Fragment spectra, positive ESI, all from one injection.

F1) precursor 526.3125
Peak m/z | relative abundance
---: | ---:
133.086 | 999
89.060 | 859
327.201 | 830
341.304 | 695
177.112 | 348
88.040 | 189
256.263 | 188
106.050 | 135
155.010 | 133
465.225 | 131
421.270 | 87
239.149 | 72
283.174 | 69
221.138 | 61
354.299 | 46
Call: Probably LPS 18:0, C24H48NO9P, as [M+H]+. The spectrum may be mixed. Observed at 127 s. CE 25.

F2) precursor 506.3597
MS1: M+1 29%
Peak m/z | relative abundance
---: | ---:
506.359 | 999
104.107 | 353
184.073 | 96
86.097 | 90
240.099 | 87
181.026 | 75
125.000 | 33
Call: Tentatively the lipid LPC O-18:2 (C26H52NO6P, [M+H]+). Observed at 130 s. CE 25.

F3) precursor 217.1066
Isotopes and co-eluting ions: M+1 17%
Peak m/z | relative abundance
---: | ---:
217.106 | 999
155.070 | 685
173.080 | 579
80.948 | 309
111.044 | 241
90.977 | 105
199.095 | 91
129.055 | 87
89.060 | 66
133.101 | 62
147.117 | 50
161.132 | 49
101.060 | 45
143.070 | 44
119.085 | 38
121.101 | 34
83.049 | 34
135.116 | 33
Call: C10H17O5+; most likely C10H16O5 as [M+H]+. No structure assigned. Observed at 132 s. CE 25.
Possible structures (probability): Lactone G (AA-DEG), O=C1CCCCC(=O)OCCOCCO1 as [M+H]+, p=0.29; bis(2-hydroxyethyl) hexanedioate, O=C(CCCCC(=O)OCCO)OCCO as [M+H-H2O]+, p=0.05; none of these, p=0.66

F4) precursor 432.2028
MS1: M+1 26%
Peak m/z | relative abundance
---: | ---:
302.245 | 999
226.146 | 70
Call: Tentative formulas, best first: C18H37NNaO5P2+ (score 0.09, explains 69%). Observed at 135 s. CE 25.

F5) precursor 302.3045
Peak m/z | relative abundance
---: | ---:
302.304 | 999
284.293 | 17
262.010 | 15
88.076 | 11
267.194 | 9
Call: The ion is C18H40NO2+. The spectrum may be mixed. Observed at 135 s. CE 25.

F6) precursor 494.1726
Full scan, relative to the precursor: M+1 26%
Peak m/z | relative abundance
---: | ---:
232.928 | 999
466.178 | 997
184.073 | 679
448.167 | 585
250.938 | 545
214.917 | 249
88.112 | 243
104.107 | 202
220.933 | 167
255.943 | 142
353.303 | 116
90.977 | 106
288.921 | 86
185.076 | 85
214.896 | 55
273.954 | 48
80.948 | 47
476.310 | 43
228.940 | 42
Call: Precursor loses CO to 466.178, CH2O2 to 448.167. By mass alone: 104.107 C5H14NO+, 88.112 C5H14N+. Observed at 135 s. CE 25.

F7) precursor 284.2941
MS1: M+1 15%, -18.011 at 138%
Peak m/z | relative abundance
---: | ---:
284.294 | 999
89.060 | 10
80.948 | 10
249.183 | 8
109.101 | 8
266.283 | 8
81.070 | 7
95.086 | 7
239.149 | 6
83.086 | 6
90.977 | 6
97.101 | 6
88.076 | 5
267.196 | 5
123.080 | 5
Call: The ion is C18H38NO+. Possibly formed in the source. Observed at 139 s. CE 25.

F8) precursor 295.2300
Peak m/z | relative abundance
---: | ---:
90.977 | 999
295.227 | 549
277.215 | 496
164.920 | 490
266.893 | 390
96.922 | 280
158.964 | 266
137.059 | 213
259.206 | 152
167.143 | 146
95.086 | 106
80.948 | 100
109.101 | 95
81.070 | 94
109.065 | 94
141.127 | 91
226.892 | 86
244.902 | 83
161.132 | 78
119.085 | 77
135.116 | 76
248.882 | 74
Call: By mass alone: 95.086 C7H11+, 81.070 C6H9+. Observed at 154 s. CE 25.

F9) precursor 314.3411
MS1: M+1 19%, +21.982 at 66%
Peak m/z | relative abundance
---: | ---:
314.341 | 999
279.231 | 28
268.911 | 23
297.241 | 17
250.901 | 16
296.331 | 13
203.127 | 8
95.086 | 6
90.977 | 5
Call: Precursor loses H2O to 296.331. By mass alone: 95.086 C7H11+. Observed at 163 s. CE 25.

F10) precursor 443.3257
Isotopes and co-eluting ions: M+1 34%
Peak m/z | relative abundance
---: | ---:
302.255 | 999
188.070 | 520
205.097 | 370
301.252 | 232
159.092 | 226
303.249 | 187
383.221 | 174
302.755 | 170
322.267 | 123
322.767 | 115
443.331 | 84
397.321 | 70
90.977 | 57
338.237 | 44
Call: C27H43N2O3+; most likely C27H42N2O3 as [M+H]+. No structure assigned. Observed at 175 s. CE 25.

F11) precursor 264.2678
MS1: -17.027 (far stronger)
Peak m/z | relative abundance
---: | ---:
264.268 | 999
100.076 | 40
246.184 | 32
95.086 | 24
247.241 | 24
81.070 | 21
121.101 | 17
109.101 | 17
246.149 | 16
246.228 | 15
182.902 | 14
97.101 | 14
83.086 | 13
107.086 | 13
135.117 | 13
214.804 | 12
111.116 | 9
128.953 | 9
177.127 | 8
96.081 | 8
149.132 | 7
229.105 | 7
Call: Best ion formula, uncertain: C18H34N+. Observed at 175 s. CE 25.

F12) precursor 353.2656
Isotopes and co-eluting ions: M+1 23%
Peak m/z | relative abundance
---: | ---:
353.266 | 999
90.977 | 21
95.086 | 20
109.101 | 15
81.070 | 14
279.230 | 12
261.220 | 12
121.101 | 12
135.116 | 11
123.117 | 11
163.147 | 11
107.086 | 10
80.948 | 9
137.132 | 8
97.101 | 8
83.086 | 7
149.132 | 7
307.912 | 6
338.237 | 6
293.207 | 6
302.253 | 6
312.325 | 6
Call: By mass alone: 109.101 C8H13+, 95.086 C7H11+, 81.070 C6H9+. Observed at 180 s. CE 25.

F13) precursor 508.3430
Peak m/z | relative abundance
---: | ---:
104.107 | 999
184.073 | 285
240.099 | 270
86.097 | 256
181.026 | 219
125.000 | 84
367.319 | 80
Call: By mass alone: 104.107 C5H14NO+, 86.097 C5H12N+. The spectrum may be mixed. Observed at 181 s. CE 25.

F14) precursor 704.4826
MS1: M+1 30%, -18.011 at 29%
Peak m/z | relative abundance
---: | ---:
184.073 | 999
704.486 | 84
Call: Tentative formulas, best first: C37H71NO9P+ (score 0.42, explains 100%); C39H66N3O8+ (score 0.26, explains 93%). Observed at 182 s. CE 25.

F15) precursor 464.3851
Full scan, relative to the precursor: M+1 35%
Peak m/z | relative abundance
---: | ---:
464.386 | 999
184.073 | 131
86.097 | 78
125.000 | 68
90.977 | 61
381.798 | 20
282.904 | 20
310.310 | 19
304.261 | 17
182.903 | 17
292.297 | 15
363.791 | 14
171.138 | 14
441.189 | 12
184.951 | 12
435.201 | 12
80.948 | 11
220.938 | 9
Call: Tentative formulas, best first: C25H55NO4P+ (score 0.56, explains 47%). Top candidate: [M+H]+ of C25H54NO4P. By mass alone: 171.138 C10H19O2+, 86.097 C5H12N+. Observed at 182 s. CE 25.

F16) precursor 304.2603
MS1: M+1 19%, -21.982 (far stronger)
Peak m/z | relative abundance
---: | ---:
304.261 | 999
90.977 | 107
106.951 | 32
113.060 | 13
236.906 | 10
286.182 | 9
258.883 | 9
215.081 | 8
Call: The ion is C18H35NNaO+. This ion alone may not settle the call. Observed at 185 s. CE 25.

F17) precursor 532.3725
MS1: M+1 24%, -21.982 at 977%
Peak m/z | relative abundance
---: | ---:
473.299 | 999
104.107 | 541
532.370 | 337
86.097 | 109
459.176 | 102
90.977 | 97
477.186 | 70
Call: Probably LPC O-18:0, C26H56NO6P, as [M+Na]+. Observed at 200 s. CE 25.

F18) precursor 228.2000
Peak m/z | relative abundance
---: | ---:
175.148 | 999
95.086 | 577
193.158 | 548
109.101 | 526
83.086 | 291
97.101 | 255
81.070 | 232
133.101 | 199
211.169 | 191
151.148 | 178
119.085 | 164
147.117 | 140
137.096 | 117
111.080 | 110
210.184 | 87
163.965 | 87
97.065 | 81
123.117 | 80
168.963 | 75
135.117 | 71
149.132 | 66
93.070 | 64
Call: Unassigned. Observed at 201 s. CE 25.

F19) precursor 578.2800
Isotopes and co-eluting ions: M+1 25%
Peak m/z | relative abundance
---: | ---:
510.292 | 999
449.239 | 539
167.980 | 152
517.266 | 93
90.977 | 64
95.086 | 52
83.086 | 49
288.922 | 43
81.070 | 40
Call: Precursor loses C5H7NO3 to 449.239. By mass alone: 95.086 C7H11+. Observed at 201 s. CE 25.

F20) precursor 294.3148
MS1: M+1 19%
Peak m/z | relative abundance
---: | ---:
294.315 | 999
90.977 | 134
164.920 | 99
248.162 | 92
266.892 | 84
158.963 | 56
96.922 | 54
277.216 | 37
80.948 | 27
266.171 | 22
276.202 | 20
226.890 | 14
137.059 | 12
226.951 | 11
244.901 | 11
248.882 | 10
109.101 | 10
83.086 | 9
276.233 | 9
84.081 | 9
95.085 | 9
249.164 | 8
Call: By mass alone: 109.101 C8H13+, 84.081 C5H10N+, 83.086 C6H11+. Observed at 202 s. CE 25.

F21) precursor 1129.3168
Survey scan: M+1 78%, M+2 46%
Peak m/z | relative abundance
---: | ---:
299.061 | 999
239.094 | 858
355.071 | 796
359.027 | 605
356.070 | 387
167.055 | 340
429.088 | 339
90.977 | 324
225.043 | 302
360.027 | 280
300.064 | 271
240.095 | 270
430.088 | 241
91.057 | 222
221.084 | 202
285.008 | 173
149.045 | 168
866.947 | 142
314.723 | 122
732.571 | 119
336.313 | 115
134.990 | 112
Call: Reads as siloxane background ion. Observed at 217 s. CE 25.

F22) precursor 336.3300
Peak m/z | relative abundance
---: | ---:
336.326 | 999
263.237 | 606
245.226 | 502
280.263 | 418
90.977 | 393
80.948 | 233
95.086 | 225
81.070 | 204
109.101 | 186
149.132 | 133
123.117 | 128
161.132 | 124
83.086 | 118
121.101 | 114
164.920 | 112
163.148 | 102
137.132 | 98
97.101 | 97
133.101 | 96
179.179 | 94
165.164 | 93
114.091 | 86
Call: By mass alone: 109.101 C8H13+, 95.086 C7H11+, 81.070 C6H9+. Observed at 221 s. CE 25.

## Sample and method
Source: Homo sapiens
Acquired on: ABI Sciex 6600 TripleTOF
Genotype: circLARP2 knockout
Strain: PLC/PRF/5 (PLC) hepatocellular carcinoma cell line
Material: Cultured cells
Sample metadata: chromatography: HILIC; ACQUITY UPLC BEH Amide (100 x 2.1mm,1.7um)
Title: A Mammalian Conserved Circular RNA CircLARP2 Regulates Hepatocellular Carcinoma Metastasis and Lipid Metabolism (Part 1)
